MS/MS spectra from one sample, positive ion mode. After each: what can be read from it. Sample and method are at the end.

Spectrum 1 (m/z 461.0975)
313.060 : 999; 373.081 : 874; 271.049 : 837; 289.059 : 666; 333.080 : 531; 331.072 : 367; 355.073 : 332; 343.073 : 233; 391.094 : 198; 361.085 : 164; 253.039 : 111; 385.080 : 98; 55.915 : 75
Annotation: Likely metal adduct ion. Estimated probability 0.74. Elutes at 194 s.

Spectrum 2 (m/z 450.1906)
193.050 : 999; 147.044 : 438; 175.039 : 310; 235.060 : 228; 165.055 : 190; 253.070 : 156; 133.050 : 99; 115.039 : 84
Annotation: Ranked ion formulas (unconfirmed): C18H32N3O8S+, score 0.31; C26H28NO6+, score 0.27. Fragments with one fitting formula: 115.039 C5H7O3+. Elutes at 202 s.

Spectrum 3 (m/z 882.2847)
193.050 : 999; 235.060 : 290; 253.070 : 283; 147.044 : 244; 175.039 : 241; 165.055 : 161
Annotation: [2M+NH4]+ of C18H24O12; a weak lead is Asperulosidic acid, CC(=O)OCC1=CC(O)C2C(C(=O)O)=COC(OC3OC(CO)C(O)C(O)C3O)C12 or something close to it. This ion alone may not settle the call. Estimated probability 0.54. Elutes at 203 s.
Peak assignments: m/z 147.044 C9H7O2+ | m/z 165.055 C9H9O3+ | m/z 175.039 C10H7O3+ | m/z 193.050 C10H9O4+ | m/z 235.060 C12H11O5+ | m/z 253.070 C12H13O6+

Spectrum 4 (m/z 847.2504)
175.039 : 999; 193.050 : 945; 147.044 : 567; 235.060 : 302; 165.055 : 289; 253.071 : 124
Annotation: Best ion formula, uncertain: C36H47O23+. Estimated probability 0.73. Elutes at 204 s.
Peak assignments: m/z 147.044 C9H7O2+ | m/z 165.055 C9H9O3+ | m/z 175.039 C10H7O3+ | m/z 193.050 C10H9O4+ | m/z 235.060 C12H11O5+ | m/z 253.071 C12H13O6+

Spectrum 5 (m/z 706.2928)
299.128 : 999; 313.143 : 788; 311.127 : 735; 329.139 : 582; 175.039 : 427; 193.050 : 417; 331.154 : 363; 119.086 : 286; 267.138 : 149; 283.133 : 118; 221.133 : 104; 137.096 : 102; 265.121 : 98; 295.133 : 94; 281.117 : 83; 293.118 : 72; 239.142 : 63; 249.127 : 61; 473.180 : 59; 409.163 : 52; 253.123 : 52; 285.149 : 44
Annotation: Best ion formula, uncertain: C31H48NO17+. Estimated probability 0.63. Elutes at 208 s.
Peak assignments: m/z 119.086 C9H11+ | m/z 137.096 C9H13O+ | m/z 175.039 C10H7O3+ | m/z 193.050 C10H9O4+ | m/z 221.133 C17H17+ | m/z 239.142 C17H19O+ | m/z 249.127 C18H17O+ | m/z 253.123 C17H17O2+ | m/z 265.121 C18H17O2+ | m/z 267.138 C18H19O2+ | m/z 281.117 C18H17O3+ | m/z 283.133 C18H19O3+ | m/z 285.149 C18H21O3+ | m/z 293.118 C19H17O3+ | m/z 295.133 C19H19O3+ | m/z 299.128 C18H19O4+ | m/z 311.127 C19H19O4+ | m/z 313.143 C19H21O4+ | m/z 329.139 C19H21O5+ | m/z 331.154 C19H23O5+

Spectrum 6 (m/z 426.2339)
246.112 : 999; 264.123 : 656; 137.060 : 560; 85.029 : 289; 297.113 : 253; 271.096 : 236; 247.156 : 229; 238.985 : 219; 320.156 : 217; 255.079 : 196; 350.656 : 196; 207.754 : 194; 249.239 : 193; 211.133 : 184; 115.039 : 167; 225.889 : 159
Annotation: Fragments with one fitting formula: 115.039 C5H7O3+, 85.029 C4H5O2+. Elutes at 219 s.

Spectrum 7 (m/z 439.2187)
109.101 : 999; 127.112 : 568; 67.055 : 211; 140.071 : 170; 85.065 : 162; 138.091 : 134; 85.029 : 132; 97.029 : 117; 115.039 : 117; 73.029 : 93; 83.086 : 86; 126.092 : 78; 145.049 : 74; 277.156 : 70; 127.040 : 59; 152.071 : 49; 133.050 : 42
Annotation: Likely formula C19H34O11 ([M+H]+, ion C19H35O11+). Likely class: Fatty Acyls. Estimated probability 0.70. Elutes at 222 s.
Peak assignments: m/z 67.055 C5H7+ | m/z 73.029 C3H5O2+ | m/z 83.086 C6H11+ | m/z 85.029 C4H5O2+ | m/z 85.065 C5H9O+ | m/z 97.029 C5H5O2+ | m/z 109.101 C8H13+ | m/z 115.039 C5H7O3+ | m/z 127.040 C6H7O3+ | m/z 127.112 C8H15O+ | m/z 133.050 C5H9O4+ | m/z 145.049 C6H9O4+

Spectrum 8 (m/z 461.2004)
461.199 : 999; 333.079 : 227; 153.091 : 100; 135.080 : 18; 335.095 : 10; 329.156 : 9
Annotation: Best ion formula, uncertain: C19H34NaO11+. Estimated probability 0.70. Elutes at 229 s.
Peak assignments: m/z 135.080 C9H11O+ | m/z 153.091 C9H13O2+ | m/z 329.156 C14H26NaO7+ loss of C5H8O4 | m/z 333.079 C11H18NaO10+ loss of C8H16O | m/z 335.095 C11H20NaO10+ loss of C8H14O | m/z 461.199 C19H34NaO11+ precursor
Chance of each structure for C19H34O11 [M+Na]+: C=CC(CCCCCO)OC1OC(COC2OCC(O)C(O)C2O)C(O)C(O)C1O (17%) | other (83%)

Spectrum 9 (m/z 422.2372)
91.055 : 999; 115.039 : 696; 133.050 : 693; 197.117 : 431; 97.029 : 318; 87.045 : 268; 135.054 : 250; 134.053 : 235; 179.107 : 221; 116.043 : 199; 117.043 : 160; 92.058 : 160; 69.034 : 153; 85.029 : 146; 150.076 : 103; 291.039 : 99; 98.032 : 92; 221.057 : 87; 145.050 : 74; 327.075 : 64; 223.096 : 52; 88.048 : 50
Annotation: Likely formula C19H32O9 ([M+NH4]+, ion C19H36NO9+). A better scan would help confirm this. Estimated probability 0.76. Elutes at 231 s.
Peak assignments: m/z 69.034 C4H5O+ | m/z 85.029 C4H5O2+ | m/z 87.045 C4H7O2+ | m/z 91.055 C7H7+ | m/z 97.029 C5H5O2+ | m/z 115.039 C5H7O3+ | m/z 133.050 C5H9O4+ | m/z 145.050 C6H9O4+ | m/z 150.076 C5H12NO4+ | m/z 179.107 C11H15O2+ | m/z 197.117 C11H17O3+ | m/z 223.096 C12H15O4+ loss of C7H21NO5

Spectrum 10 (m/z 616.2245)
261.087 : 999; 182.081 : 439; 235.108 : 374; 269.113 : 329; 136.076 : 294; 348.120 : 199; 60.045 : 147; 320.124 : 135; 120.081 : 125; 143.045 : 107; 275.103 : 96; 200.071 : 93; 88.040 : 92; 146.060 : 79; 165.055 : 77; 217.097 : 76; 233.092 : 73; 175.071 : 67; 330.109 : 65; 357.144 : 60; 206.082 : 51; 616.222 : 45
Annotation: Best ion formula, uncertain: C27H38NO15+. A better scan would help confirm this. Elutes at 240 s.

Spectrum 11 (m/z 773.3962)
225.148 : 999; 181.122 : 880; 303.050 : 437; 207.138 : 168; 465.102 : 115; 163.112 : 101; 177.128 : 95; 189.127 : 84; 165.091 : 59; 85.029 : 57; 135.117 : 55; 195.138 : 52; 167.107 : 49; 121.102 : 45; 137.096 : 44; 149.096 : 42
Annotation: Best ion formula, uncertain: C38H61O16+. Estimated probability 0.79. Elutes at 240 s.
Peak assignments: m/z 85.029 C4H5O2+ | m/z 121.102 C9H13+ | m/z 135.117 C10H15+ | m/z 137.096 C9H13O+ | m/z 149.096 C10H13O+ | m/z 163.112 C11H15O+ | m/z 165.091 C10H13O2+ | m/z 167.107 C10H15O2+ | m/z 177.128 C12H17O+ | m/z 181.122 C11H17O2+ | m/z 189.127 C13H17O+ | m/z 195.138 C12H19O2+ | m/z 207.138 C13H19O2+ | m/z 225.148 C13H21O3+ | m/z 303.050 C15H11O7+

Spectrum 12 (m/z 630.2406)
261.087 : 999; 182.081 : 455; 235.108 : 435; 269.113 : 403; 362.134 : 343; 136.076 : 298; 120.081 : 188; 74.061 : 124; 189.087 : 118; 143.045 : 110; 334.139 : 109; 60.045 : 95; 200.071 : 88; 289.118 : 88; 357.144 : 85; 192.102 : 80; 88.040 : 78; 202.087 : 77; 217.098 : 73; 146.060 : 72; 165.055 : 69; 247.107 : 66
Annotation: Likely formula C29H35N5O11 ([M+H]+, ion C29H36N5O11+). Likely class: Carboxylic acids and derivatives. Estimated probability 0.73. Elutes at 241 s.
Peak assignments: m/z 60.045 C2H6NO+ | m/z 74.061 C3H8NO+ | m/z 88.040 C3H6NO2+ | m/z 120.081 C8H10N+ | m/z 136.076 C8H10NO+ | m/z 143.045 C5H7N2O3+ | m/z 146.060 C9H8NO+ | m/z 165.055 C9H9O3+ | m/z 182.081 C9H12NO3+ | m/z 189.087 C7H13N2O4+ | m/z 192.102 C11H14NO2+ | m/z 200.071 C12H10NO2+ | m/z 202.087 C12H12NO2+ | m/z 217.098 C12H13N2O2+ | m/z 235.108 C12H15N2O3+ | m/z 247.107 C13H15N2O3+ | m/z 261.087 C13H13N2O4+ | m/z 269.113 C12H17N2O5+ | m/z 289.118 C15H17N2O4+ | m/z 334.139 C16H20N3O5+ | m/z 362.134 C17H20N3O6+

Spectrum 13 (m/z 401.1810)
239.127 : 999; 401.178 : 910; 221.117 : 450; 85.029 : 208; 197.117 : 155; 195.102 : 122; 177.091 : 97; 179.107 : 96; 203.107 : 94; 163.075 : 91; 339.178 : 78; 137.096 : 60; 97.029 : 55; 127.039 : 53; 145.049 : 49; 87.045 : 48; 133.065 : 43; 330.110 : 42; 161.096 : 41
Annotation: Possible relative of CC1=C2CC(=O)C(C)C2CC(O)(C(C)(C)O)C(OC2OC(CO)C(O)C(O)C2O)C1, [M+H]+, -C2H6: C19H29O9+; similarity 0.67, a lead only. Ranked ion formulas (unconfirmed): C19H29O9+, score 0.86. Top candidate: [M+H]+ of C19H28O9. If C19H29O9+: fragment formulas: 239.127 C13H19O4+, 221.117 C13H17O3+, 203.107 C13H15O2+, 197.117 C11H17O3+, 195.102 C11H15O3+, 179.107 C11H15O2+, 177.091 C11H13O2+, 163.075 C10H11O2+, 161.096 C11H13O+, 145.049 C6H9O4+, 137.096 C9H13O+, 133.065 C9H9O+, 127.039 C6H7O3+, 97.029 C5H5O2+, 87.045 C4H7O2+, 85.029 C4H5O2+. Losses from the precursor: C6H10O5 to 239.127, C6H12O6 to 221.117. Elutes at 241 s.

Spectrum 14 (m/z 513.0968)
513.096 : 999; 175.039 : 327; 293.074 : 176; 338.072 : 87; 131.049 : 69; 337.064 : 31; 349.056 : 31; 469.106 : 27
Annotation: Ranked ion formulas (unconfirmed): C24H21N2O9S+, score 0.30. Elutes at 248 s.

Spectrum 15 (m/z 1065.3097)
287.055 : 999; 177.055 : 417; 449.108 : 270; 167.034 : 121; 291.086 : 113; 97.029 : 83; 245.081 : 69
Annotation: Likely formula C48H56O27 ([M+H]+, ion C48H57O27+). Likely class: Flavonoids. Estimated probability 0.98. Elutes at 254 s.
Peak assignments: m/z 97.029 C5H5O2+ | m/z 167.034 C8H7O4+ | m/z 177.055 C10H9O3+ | m/z 245.081 C14H13O4+ | m/z 287.055 C15H11O6+ | m/z 291.086 C15H15O6+ | m/z 449.108 C21H21O11+
Chance of each structure for C48H56O27 [M+H]+: COc1cc(C=CC(=O)OCC2(O)COC(OC3C(Oc4c(-c5ccc(O)cc5)oc5cc(OC6OC(CO)C(O)C(O)C6O)cc(O)c5c4=O)OC(COC4OC(C)C(O)C(O)C4O)C(O)C3O)C2O)ccc1O (in silico) (6%) | CC1OC(OCC2OC(Oc3c(-c4ccc(O)cc4)oc4cc(OC5OC(CO)C(O)C(OC(=O)C=Cc6ccc(O)cc6)C5O)cc(O)c4c3=O)C(OC3OC(CO)C(O)C(O)C3O)C(O)C2O)C(O)C(O)C1O (4%) | other (90%)

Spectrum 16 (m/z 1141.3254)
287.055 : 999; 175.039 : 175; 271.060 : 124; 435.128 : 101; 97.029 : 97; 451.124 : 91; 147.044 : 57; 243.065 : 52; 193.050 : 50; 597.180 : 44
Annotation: Likely formula C50H60O30 ([M+H]+, ion C50H61O30+). Likely class: Flavonoids. Estimated probability 0.77. Elutes at 254 s.
Peak assignments: m/z 97.029 C5H5O2+ | m/z 147.044 C9H7O2+ | m/z 175.039 C10H7O3+ | m/z 193.050 C10H9O4+ | m/z 243.065 C14H11O4+ | m/z 271.060 C15H11O5+ | m/z 287.055 C15H11O6+ | m/z 435.128 C21H23O10+ | m/z 451.124 C21H23O11+
Chance of each structure for C50H60O30 [M+H]+: COc1cc(C=CC(=O)OC2C(OC3C(Oc4c(-c5ccc(O)cc5)oc5cc(OC6OC(CO)C(OC7OC(CO)C(O)C(O)C7O)C(O)C6O)cc(O)c5c4=O)OC(CO)C(O)C3O)OC(CO)C(O)C2O)cc(OC)c1O (18%) | COc1cc(C=CC(=O)OCC2OC(OC3C(OC4C(Oc5c(-c6ccc(O)cc6)oc6cc(OC7OC(CO)C(O)C(O)C7O)cc(O)c6c5=O)OC(CO)C(O)C4O)OC(CO)C(O)C3O)C(O)C(O)C2O)cc(OC)c1O (14%) | COc1cc(C=CC(=O)OC2C(OC3C(Oc4c(-c5ccc(O)cc5)oc5cc(OC6OC(CO)C(O)C(O)C6O)cc(O)c5c4=O)OC(COC4OC(CO)C(O)C(O)C4O)C(O)C3O)OC(CO)C(O)C2O)cc(OC)c1O (in silico) (11%) | other (57%)

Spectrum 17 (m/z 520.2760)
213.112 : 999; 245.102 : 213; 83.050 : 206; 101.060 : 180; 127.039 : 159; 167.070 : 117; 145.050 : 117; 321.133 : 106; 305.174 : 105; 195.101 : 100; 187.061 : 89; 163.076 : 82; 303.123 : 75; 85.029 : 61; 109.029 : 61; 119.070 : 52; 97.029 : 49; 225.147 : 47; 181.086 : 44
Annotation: Likely formula C24H38O11 ([M+NH4]+, ion C24H42NO11+). A better scan would help confirm this. Estimated probability 0.76. Elutes at 257 s.
Peak assignments: m/z 83.050 C5H7O+ | m/z 85.029 C4H5O2+ | m/z 97.029 C5H5O2+ | m/z 101.060 C5H9O2+ | m/z 109.029 C6H5O2+ | m/z 119.070 C5H11O3+ | m/z 127.039 C6H7O3+ | m/z 145.050 C6H9O4+ | m/z 163.076 C10H11O2+ | m/z 167.070 C9H11O3+ | m/z 181.086 C10H13O3+ | m/z 187.061 C8H11O5+ | m/z 195.101 C11H15O3+ | m/z 213.112 C11H17O4+ | m/z 245.102 C11H17O6+

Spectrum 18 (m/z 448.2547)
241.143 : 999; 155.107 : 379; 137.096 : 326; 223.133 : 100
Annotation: Best ion formula, uncertain: C21H38NO9+. Estimated probability 0.54. Elutes at 266 s.
Peak assignments: m/z 137.096 C9H13O+ | m/z 155.107 C9H15O2+ | m/z 223.133 C13H19O3+ | m/z 241.143 C13H21O4+

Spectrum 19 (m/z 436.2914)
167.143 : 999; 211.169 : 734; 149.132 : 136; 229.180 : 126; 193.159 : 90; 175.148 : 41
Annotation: Best ion formula, uncertain: C21H42NO8+. This ion alone may not settle the call. Estimated probability 0.68. Elutes at 281 s.
Peak assignments: m/z 149.132 C11H17+ | m/z 167.143 C11H19O+ | m/z 175.148 C13H19+ | m/z 193.159 C13H21O+ | m/z 211.169 C13H23O2+ | m/z 229.180 C13H25O3+

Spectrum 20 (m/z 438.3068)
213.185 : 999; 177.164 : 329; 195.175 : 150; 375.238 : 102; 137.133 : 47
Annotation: Ranked ion formulas (unconfirmed): C21H44NO8+, score 0.90. Top candidate: [M+NH4]+ of C21H40O8. If C21H44NO8+: fragment formulas: 375.238 C19H35O7+, 213.185 C13H25O2+, 195.175 C13H23O+, 177.164 C13H21+, 137.133 C10H17+. Elutes at 283 s.

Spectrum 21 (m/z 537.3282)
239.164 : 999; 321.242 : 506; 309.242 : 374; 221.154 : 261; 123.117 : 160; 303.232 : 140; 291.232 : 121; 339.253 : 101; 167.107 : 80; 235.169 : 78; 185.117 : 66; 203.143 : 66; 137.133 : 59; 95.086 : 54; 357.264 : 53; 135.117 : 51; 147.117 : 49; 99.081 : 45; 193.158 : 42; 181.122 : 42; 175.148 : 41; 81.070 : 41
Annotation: Best ion formula, uncertain: C26H49O11+. Estimated probability 0.56. Elutes at 284 s.
Peak assignments: m/z 81.070 C6H9+ | m/z 95.086 C7H11+ | m/z 99.081 C6H11O+ | m/z 123.117 C9H15+ | m/z 135.117 C10H15+ | m/z 137.133 C10H17+ | m/z 147.117 C11H15+ | m/z 167.107 C10H15O2+ | m/z 175.148 C13H19+ | m/z 181.122 C11H17O2+ | m/z 185.117 C10H17O3+ | m/z 193.158 C13H21O+ | m/z 203.143 C14H19O+ | m/z 221.154 C14H21O2+ | m/z 235.169 C15H23O2+ | m/z 239.164 C14H23O3+ | m/z 291.232 C19H31O2+ | m/z 309.242 C19H33O3+ | m/z 339.253 C20H35O4+ loss of C6H14O7 | m/z 357.264 C20H37O5+ loss of C6H12O6

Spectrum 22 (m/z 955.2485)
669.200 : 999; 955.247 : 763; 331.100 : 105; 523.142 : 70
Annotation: [M+Na]+ of C43H48O23; a weak lead is COc1cc(C=CC(=O)OCC2OC(OC3C(Oc4c(-c5ccc(O)cc5)oc5cc(O)cc(O)c5c4=O)OC(COC4OC(C)C(O)C(O)C4O)C(O)C3O)C(O)C(O)C2O)ccc1O or something close to it. Likely class: Flavonoids. Estimated probability 0.51. Elutes at 292 s.
Peak assignments: m/z 331.100 C12H20NaO9+ | m/z 955.247 C43H48NaO23+ precursor
Chance of each structure for C43H48O23 [M+Na]+: COc1cc(C=CC(=O)OCC2OC(OC3C(Oc4c(-c5ccc(O)cc5)oc5cc(O)cc(O)c5c4=O)OC(COC4OC(C)C(O)C(O)C4O)C(O)C3O)C(O)C(O)C2O)ccc1O (39%) | other (61%)

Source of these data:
Organism: Hydnophytum simplex
Mass spectrometer: Orbitrap Fusion
Study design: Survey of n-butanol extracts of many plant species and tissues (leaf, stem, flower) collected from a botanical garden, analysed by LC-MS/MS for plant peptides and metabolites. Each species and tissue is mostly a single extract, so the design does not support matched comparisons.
Material: leaf
Setting: botanical garden, adult live plants
Data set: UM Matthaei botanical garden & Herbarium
